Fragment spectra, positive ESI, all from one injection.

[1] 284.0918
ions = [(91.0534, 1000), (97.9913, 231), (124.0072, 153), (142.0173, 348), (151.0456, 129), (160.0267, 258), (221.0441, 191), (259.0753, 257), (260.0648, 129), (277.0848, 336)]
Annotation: Low-mass fragments fit 91.0534 C7H7+. No confident formula. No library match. tR 1.7 min.

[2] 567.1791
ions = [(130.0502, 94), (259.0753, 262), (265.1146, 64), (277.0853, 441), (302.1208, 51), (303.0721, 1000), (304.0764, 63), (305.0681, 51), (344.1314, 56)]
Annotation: Tentative formulas, best first: C25H31N2O13+ (100% of fragment height); C18H36N2O16P+ (100% of fragment height). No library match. tR 1.7 min.

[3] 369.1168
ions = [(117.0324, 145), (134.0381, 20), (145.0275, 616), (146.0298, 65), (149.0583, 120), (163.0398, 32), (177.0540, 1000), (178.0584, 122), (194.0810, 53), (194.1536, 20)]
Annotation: Tentatively 3-O-Feruloylquinic acid, COc1cc(C=CC(=O)OC2CC(O)(C(=O)O)CC(O)C2O)ccc1O (C17H20O9, [M+H]+). Class: Organooxygen compounds. tR 2.0 min.
Annotated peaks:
177.0540: C10H9O3+ (loss of C7H12O6)
149.0583: C9H9O2+
145.0275: C9H5O2+
117.0324: C8H5O+
Structure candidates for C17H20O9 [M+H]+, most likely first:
3-O-Feruloylquinic acid, COc1cc(C=CC(=O)OC2CC(O)(C(=O)O)CC(O)C2O)ccc1O (0.68)
COc1ccc(C=CC(=O)OC2CC(O)(C(=O)O)CC(O)C2O)cc1O (0.08)
4-Feruloylquinic acid, COc1cc(C=CC(=O)OC2C(O)CC(O)(C(=O)O)CC2O)ccc1O (0.04)
none of these (0.20)

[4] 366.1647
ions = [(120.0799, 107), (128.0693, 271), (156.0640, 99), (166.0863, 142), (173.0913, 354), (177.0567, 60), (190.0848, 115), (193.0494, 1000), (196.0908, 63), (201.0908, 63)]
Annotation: Low-mass fragments fit 120.0799 C8H10N+. Tentative formulas, best first: C17H24N3O6+ (100% of fragment height). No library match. tR 2.3 min.

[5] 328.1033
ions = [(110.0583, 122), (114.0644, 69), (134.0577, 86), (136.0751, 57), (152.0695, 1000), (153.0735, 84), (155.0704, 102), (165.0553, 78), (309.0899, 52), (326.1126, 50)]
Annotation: Tentatively Acetaminophen glucuronide, CC(=O)Nc1ccc(OC2OC(C(=O)O)C(O)C(O)C2O)cc1 or a related isomer (C14H17NO8, [M+H]+). Class: Organooxygen compounds. tR 2.4 min.
Annotated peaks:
155.0704: C8H11O3+ (loss of C6H7NO5)
152.0695: C8H10NO2+ (loss of C6H8O6)
136.0751: C8H10NO+ (loss of C6H8O7)
110.0583: C6H8NO+
Structure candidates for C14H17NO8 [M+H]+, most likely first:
Acetaminophen glucuronide, CC(=O)Nc1ccc(OC2OC(C(=O)O)C(O)C(O)C2O)cc1 (0.63)
CC(=O)Nc1ccccc1OC1OC(C(=O)O)C(O)C(O)C1O (0.10)
none of these (0.27)

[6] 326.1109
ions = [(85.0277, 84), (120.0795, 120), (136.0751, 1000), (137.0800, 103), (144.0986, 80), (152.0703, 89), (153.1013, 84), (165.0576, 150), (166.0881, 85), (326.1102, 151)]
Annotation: Likely formula C15H17N3O4 ([M+Na]+, ion C15H17N3NaO4+). Another ion of the same compound would help confirm this. tR 2.4 min.
Annotated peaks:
326.1102: precursor
165.0576: C12H7N+•
153.1013: C8H13N2O+ (loss of C7H4NNaO3)
152.0703: C8H10NO2+ (loss of C7H7N2NaO2)
136.0751: C8H10NO+ (loss of C7H7N2NaO3)
120.0795: C8H10N+
85.0277: C4H5O2+

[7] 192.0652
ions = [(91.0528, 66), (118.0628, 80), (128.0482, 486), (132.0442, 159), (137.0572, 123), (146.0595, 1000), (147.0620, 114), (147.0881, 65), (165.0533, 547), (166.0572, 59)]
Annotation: [M+H]+ of C10H9NO3, probably (2-oxo-2,3-dihydro-1H-indol-3-yl)acetic acid, O=C(O)CC1C(O)=Nc2ccccc21. Class: Indoles and derivatives. tR 2.5 min.
Annotated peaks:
165.0533: C9H9O3+ (loss of HCN)
146.0595: C9H8NO+ (loss of CH2O2)
132.0442: C8H6NO+ (*C1C(O)=Nc2ccccc21)
128.0482: C9H6N+ (loss of CH2O2 + H2O)
91.0528: C7H7+ benzyl/tropylium
Structure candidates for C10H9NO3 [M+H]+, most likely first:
(2-oxo-2,3-dihydro-1H-indol-3-yl)acetic acid, O=C(O)CC1C(O)=Nc2ccccc21 (0.83)
none of these (0.17)

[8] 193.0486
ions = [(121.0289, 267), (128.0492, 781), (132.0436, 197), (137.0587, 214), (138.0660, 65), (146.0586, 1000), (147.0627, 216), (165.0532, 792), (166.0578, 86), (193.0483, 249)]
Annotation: Tentative composition C10H9O4+. Much of the strong signal is not assigned to this ion. tR 2.5 min.

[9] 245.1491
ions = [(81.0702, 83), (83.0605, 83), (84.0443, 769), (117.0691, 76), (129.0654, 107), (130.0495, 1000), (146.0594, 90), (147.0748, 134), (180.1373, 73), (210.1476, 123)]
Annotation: [M+H]+ of C11H20N2O4, probably hexanoylglutamine, CCCCCC(=O)NC(CCC(N)=O)C(=O)O. Class: Carboxylic acids and derivatives. tR 2.5 min.
Annotated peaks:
147.0748: C5H11N2O3+ (*NC(CCC(N)=O)C(=O)O)
146.0594: C9H8NO+ (loss of C2H13NO3)
130.0495: C5H8NO3+ (*C(CCC(N)=O)C(=O)O)
129.0654: C5H9N2O2+ (loss of C6H12O2)
117.0691: C9H9+ (loss of C2H12N2O4)
84.0443: C4H6NO+ (loss of C7H15NO3)
83.0605: C4H7N2+ (loss of C7H14O4)
81.0702: C6H9+ (loss of C5H12N2O4)
Structure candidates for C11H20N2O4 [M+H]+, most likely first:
hexanoylglutamine, CCCCCC(=O)NC(CCC(N)=O)C(=O)O (0.75)
none of these (0.25)

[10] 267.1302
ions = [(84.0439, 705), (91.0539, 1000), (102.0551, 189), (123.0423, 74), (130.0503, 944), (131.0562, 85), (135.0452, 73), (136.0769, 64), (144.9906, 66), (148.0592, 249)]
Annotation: [M+Na]+ of C11H20N2O4, probably hexanoylglutamine, CCCCCC(=O)NC(CCC(N)=O)C(=O)O. Class: Carboxylic acids and derivatives. Another ion of the same compound would help confirm this. tR 2.5 min.
Annotated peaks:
148.0592: C5H10NO4+ (loss of C6H10NNa)
130.0503: C5H8NO3+ (*C(CCC(N)=O)C(=O)O)
123.0423: C7H7O2+ (loss of C4H13N2NaO2)
102.0551: C4H8NO2+ (loss of C7H12NNaO2)
91.0539: C7H7+ (loss of C4H13N2NaO4)
84.0439: C4H6NO+ (loss of C7H14NNaO3)

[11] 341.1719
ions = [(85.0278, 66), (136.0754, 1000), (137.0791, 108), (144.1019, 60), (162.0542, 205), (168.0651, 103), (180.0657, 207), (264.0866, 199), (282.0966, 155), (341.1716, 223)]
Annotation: Neutral losses: C3H9N to 282.0966. Low-mass fragments fit 144.1019 C7H14NO2+, 85.0278 C4H5O2+. No confident formula. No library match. tR 2.5 min.

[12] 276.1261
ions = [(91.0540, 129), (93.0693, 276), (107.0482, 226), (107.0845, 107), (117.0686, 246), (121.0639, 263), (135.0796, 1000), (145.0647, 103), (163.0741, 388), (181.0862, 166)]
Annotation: Tentative composition C12H22NO4S+. tR 2.7 min.
Annotated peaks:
181.0862: C10H13O3+ (loss of C2H9NOS)
163.0741: C10H11O2+ (loss of C2H11NO2S)
145.0647: C10H9O+ (loss of C2H13NO3S)
135.0796: C9H11O+ (loss of C3H11NO3S)
121.0639: C8H9O+ (loss of C4H13NO3S)
117.0686: C9H9+ (loss of C3H13NO4S)
107.0845: C8H11+ (loss of C4H11NO4S)
107.0482: C7H7O+ (loss of C5H15NO3S)
93.0693: C7H9+ (loss of C5H13NO4S)
91.0540: C7H7+ (loss of C5H15NO4S)

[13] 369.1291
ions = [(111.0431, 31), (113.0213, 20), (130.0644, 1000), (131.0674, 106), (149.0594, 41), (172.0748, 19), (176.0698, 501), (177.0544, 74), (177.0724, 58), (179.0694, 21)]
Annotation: Likely formula C16H17NO8 ([M+NH4]+, ion C16H21N2O8+). tR 2.7 min.
Annotated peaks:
177.0544: C10H9O3+ (loss of C6H12N2O5)
176.0698: C10H10NO2+ (loss of C6H11NO6)
149.0594: C9H9O2+
130.0644: C9H8N+
Structure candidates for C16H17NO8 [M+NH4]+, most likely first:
Indolylacetylglucuronide, O=C(Cc1c[nH]c2ccccc12)OC1OC(C(=O)O)C(O)C(O)C1O (0.13)
O=C(O)Cc1cn(C2OC(C(=O)O)C(O)C(O)C2O)c2ccccc12 (in silico) (0.04)
none of these (0.83)

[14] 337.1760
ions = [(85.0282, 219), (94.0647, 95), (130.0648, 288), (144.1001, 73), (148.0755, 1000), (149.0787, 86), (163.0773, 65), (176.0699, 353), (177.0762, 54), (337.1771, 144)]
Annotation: Tentative composition C17H25N2O5+. tR 2.9 min.
Annotated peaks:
337.1771: precursor
176.0699: C10H10NO2+ (loss of C7H15NO3)
148.0755: C9H10NO+ (loss of C8H15NO4)
144.1001: C7H14NO2+ (loss of C10H11NO3)
130.0648: C9H8N+
94.0647: C6H8N+
85.0282: C4H5O2+
Structure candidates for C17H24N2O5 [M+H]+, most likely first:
C[N+](C)(C)CC(CC(=O)[O-])OC(=O)CCC(=O)Nc1ccccc1 (in silico) (0.14)
none of these (0.86)

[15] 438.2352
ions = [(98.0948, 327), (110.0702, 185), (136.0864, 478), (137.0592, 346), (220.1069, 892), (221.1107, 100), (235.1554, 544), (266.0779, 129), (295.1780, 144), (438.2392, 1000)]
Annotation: Neutral losses: C8H13NO5 to 235.1554. Low-mass fragments fit 110.0702 C5H8N3+, 98.0948 C6H12N+. No confident formula. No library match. tR 2.9 min.

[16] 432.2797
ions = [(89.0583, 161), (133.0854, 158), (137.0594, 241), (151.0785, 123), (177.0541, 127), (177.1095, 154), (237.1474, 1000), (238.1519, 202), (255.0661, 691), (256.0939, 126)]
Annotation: Tentatively Nonaethylene glycol, OCCOCCOCCOCCOCCOCCOCCOCCOCCO (C18H38O10, [M+NH4]+). tR 3.0 min.
Annotated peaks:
237.1474: C14H21O3+ (loss of C4H21NO7)
177.0541: C10H9O3+
137.0594: C8H9O2+
133.0854: C6H13O3+
89.0583: C4H9O2+
Structure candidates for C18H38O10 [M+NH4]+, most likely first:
Nonaethylene glycol, OCCOCCOCCOCCOCCOCCOCCOCCOCCO (0.65)
none of these (0.35)

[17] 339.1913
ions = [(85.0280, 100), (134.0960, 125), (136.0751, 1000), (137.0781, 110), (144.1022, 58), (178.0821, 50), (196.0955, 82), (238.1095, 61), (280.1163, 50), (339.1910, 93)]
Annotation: Low-mass fragments fit 144.1022 C7H14NO2+, 134.0960 C9H12N+, 85.0280 C4H5O2+. Tentative formulas, best first: C17H27N2O5+ (82% of fragment height). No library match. tR 3.0 min.

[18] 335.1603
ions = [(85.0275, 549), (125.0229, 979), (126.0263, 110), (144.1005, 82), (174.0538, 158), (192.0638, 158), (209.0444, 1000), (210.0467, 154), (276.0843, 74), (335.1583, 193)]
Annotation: Tentative composition C17H23N2O5+. tR 3.0 min.
Annotated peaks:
335.1583: precursor
276.0843: C14H14NO5+ (loss of C3H9N)
209.0444: C10H9O5+ (loss of C7H14N2)
192.0638: C10H10NO3+ (loss of C7H13NO2)
174.0538: C10H8NO2+ (loss of C7H15NO3)
144.1005: C7H14NO2+ (loss of C10H9NO3)
125.0229: C6H5O3+
85.0275: C4H5O2+
Structure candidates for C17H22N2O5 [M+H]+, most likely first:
C[N+](C)(C)CC(CC(=O)[O-])OC(=O)c1ccc(Cn2cccc2)o1 (in silico) (0.16)
none of these (0.84)

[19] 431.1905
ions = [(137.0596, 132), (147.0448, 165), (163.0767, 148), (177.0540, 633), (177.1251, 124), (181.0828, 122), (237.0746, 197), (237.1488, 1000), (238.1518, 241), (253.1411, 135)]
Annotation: Likely formula C20H30O10 ([M+H]+, ion C20H31O10+). tR 3.0 min.
Annotated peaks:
253.1411: C14H21O4+ (loss of C6H10O6)
237.1488: C14H21O3+ (loss of C6H10O7)
237.0746: C12H13O5+ (loss of C8H18O5)
177.0540: C10H9O3+
137.0596: C8H9O2+

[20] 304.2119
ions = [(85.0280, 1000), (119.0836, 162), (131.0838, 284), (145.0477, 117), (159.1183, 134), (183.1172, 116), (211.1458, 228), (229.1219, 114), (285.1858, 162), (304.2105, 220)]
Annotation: The ion is C15H30NO5+. Class: Fatty Acyls. This scan alone may not settle the call. tR 3.2 min.
Annotated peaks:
304.2105: precursor
145.0477: C6H9O4+ (loss of C9H21NO)
131.0838: C10H11+ (loss of C5H19NO5)
85.0280: C4H5O2+

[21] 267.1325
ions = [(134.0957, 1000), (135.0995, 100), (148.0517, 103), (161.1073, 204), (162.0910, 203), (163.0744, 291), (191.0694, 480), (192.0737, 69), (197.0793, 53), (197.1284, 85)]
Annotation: Tentative composition C13H19N2O4+. This spectrum alone may not be enough to confirm it. tR 3.2 min.
Annotated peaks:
197.1284: C10H17N2O2+ (loss of C3H2O2)
197.0793: C10H13O4+ (loss of C3H6N2)
191.0694: C11H11O3+ (loss of C2H8N2O)
163.0744: C10H11O2+ (loss of C3H8N2O2)
162.0910: C10H12NO+ (loss of C3H7NO3)
161.1073: C10H13N2+ (loss of C3H6O4)
148.0517: C9H8O2+•
134.0957: C9H12N+ (loss of C4H7NO4)
Structure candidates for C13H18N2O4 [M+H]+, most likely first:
COC(=O)c1cc(NC(CC(C)C)C(=O)O)ccn1 (0.12)
COC(=O)c1ccc(NC(CC(C)C)C(=O)O)cn1 (in silico) (0.11)
none of these (0.77)

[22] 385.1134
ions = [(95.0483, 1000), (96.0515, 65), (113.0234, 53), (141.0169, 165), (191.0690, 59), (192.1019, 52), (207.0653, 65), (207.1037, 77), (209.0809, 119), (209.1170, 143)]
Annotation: Neutral losses: C6H8O6 to 209.0809. Low-mass fragments fit 113.0234 C5H5O3+. No confident formula. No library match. tR 3.2 min.

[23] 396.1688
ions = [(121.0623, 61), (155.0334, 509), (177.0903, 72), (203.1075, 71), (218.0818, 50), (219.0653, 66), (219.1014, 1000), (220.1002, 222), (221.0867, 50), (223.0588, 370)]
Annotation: Tentative composition C16H30NO8S+. This scan alone may not settle the call. tR 3.3 min.
Annotated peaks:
220.1002: C9H18NO3S+ (loss of C7H12O5)
219.1014: C13H15O3+ (loss of C3H15NO5S)
218.0818: C9H16NO3S+ (loss of C7H14O5)
203.1075: C10H19O2S+ (loss of C6H11NO6)
177.0903: C11H13O2+
155.0334: C7H7O4+

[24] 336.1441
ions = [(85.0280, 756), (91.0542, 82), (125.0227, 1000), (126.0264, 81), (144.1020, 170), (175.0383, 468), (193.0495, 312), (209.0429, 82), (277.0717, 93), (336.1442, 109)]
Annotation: Likely formula C17H21NO6 ([M+H]+, ion C17H22NO6+). tR 3.3 min.
Annotated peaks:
336.1442: precursor
209.0429: C10H9O5+ (loss of C7H13NO)
193.0495: C10H9O4+ (loss of C7H13NO2)
175.0383: C10H7O3+ (loss of C7H15NO3)
144.1020: C7H14NO2+ (loss of C10H8O4)
125.0227: C6H5O3+
91.0542: C7H7+
85.0280: C4H5O2+
Structure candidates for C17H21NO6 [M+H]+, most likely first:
C[N+](C)(C)CC(CC(=O)[O-])OC(=O)c1ccc(Cc2ccco2)o1 (in silico) (0.17)
C[N+](C)(C)CC(CC(=O)[O-])OC(=O)C=CC=CC(=O)c1ccco1 (in silico) (0.03)
none of these (0.80)

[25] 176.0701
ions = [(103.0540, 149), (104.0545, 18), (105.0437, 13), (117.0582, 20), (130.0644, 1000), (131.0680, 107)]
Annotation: [M+H]+ of C10H9NO2, probably Indole-3-acetic acid, O=C(O)Cc1c[nH]c2ccccc12. Class: Indoles and derivatives. tR 3.3 min.
Annotated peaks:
130.0644: C9H8N+ indolylmethyl (quinolinium)
103.0540: C8H7+ (loss of C2H3NO2)
Structure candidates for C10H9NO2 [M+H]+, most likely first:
Indole-3-acetic acid, O=C(O)Cc1c[nH]c2ccccc12 (0.71)
none of these (0.29)

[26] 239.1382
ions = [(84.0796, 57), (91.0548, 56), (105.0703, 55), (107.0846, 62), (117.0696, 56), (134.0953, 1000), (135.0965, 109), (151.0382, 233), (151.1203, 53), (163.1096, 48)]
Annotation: The ion is C12H19N2O3+. This scan alone may not settle the call. tR 3.3 min.
Annotated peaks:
151.0382: C8H7O3+ (loss of C4H12N2)
134.0953: C9H12N+ (loss of C3H7NO3)
117.0696: C9H9+ (loss of C3H10N2O3)
107.0846: C8H11+ (loss of C4H8N2O3)
105.0703: C8H9+ (loss of C4H10N2O3)
91.0548: C7H7+ (loss of C5H12N2O3)
84.0796: C5H10N+ (loss of C7H9NO3)

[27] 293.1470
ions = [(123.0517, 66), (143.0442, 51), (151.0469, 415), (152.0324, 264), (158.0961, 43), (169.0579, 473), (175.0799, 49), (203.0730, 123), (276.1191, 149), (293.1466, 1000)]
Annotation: A weak lead: FA 8:1 amide of glutamine, C13H22N2O4, [M+Na]+. tR 3.4 min.
Annotated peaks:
293.1466: precursor
276.1191: C13H19NNaO4+ (loss of NH3)
169.0579: C5H10N2NaO3+ (loss of C8H12O)
158.0961: C11H12N+ (loss of C2H10NNaO4)
152.0324: C7H6NO3+ (loss of C6H16NNaO)
151.0469: C5H8N2NaO2+ (loss of C8H14O2)
143.0442: C5H7N2O3+ (loss of C8H15NaO)
123.0517: C4H8N2NaO+ (loss of C9H14O3)

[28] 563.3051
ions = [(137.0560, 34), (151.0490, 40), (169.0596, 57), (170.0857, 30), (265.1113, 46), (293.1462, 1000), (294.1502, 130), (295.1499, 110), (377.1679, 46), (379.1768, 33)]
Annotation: Tentative composition C26H44N4NaO8+. tR 3.5 min.
Annotated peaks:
169.0596: C7H9N2O3+

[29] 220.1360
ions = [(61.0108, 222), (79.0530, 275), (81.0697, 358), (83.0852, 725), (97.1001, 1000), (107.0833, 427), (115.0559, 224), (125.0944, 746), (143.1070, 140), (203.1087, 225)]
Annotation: Tentative composition C10H22NO2S+. This spectrum alone may not be enough to confirm it. tR 3.5 min.
Annotated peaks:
203.1087: C10H19O2S+ (loss of NH3)
143.1070: C8H15O2+ (loss of C2H7NS)
125.0944: C8H13O+ (loss of C2H9NOS)
115.0559: C6H11S+ (loss of C4H11NO2)
97.1001: C7H13+ (loss of C3H9NO2S)
83.0852: C6H11+ (loss of C4H11NO2S)
81.0697: C6H9+ (loss of C4H13NO2S)
79.0530: C6H7+ (loss of C4H15NO2S)
61.0108: C2H5S+ (loss of C8H17NO2)

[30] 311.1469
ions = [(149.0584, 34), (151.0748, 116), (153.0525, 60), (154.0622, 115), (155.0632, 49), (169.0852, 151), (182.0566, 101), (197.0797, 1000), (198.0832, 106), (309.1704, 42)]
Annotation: Likely formula C16H22O6 ([M+H]+, ion C16H23O6+). tR 3.5 min.
Annotated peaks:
197.0797: C10H13O4+ (loss of C6H10O2)
182.0566: C9H10O4+•
169.0852: C9H13O3+ (loss of C7H10O3)
154.0622: C8H10O3+•
151.0748: C9H11O2+ (loss of C7H12O4)
Structure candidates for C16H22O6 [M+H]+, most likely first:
COC1=C(OC)C(=O)C(CCC(C)CCC(=O)O)=C(C)C1=O (0.23)
COc1c(O)c(C)c2c(c1OC)OC(C)(CCC(=O)O)CC2 (0.14)
none of these (0.63)

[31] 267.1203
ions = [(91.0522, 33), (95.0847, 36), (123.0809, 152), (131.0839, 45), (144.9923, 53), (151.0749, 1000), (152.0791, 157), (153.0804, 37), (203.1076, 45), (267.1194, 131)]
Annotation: Low-mass fragments fit 123.0809 C8H11O+. Tentative formulas, best first: C14H19O5+ (58% of fragment height). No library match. tR 3.6 min.

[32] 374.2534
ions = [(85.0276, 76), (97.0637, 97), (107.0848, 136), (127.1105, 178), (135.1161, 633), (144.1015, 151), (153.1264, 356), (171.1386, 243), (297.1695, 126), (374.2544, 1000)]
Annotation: Likely formula C19H35NO6 ([M+H]+, ion C19H36NO6+). tR 3.7 min.
Annotated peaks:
374.2544: precursor
297.1695: C16H25O5+ (loss of C3H11NO)
153.1264: C10H17O+
144.1015: C7H14NO2+
135.1161: C10H15+
127.1105: C8H15O+
107.0848: C8H11+
97.0637: C6H9O+
85.0276: C4H5O2+
Structure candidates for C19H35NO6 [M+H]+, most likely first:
CCCCCC(O)C1CCC(CC(=O)OC(CC(=O)[O-])C[N+](C)(C)C)O1 (in silico) (0.12)
none of these (0.88)

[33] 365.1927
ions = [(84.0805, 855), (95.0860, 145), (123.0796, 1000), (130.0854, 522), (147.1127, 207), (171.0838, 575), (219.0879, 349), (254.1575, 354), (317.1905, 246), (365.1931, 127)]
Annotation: Likely formula C16H32N2O3S2 ([M+H]+, ion C16H33N2O3S2+). Class: Carboxylic acids and derivatives. tR 3.7 min.
Annotated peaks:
365.1931: precursor
254.1575: C14H24NOS+ (loss of C2H9NO2S)
171.0838: C9H15OS+ (loss of C7H18N2O2S)
147.1127: C6H15N2O2+
130.0854: C6H12NO2+
123.0796: C8H11O+
95.0860: C7H11+
84.0805: C5H10N+
Structure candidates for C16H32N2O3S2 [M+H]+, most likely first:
CSCCC(CCCCC(=O)NCCCCC(N)C(=O)O)SC (in silico) (0.18)
none of these (0.82)

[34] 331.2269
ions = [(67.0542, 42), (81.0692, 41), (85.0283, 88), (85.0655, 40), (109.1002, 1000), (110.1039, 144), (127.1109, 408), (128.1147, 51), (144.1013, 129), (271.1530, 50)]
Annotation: Tentative composition C21H31O3+. This spectrum alone may not be enough to confirm it. tR 3.8 min.
Annotated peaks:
127.1109: C8H15O+
109.1002: C8H13+
85.0655: C5H9O+
85.0283: C4H5O2+
81.0692: C6H9+
67.0542: C5H7+

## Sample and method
Organism or sample type: Homo sapiens
Instrument: maXis
Treatment: shipping simulation
Material: urine
Project: Urine Storage Study 5.16.22
Tags: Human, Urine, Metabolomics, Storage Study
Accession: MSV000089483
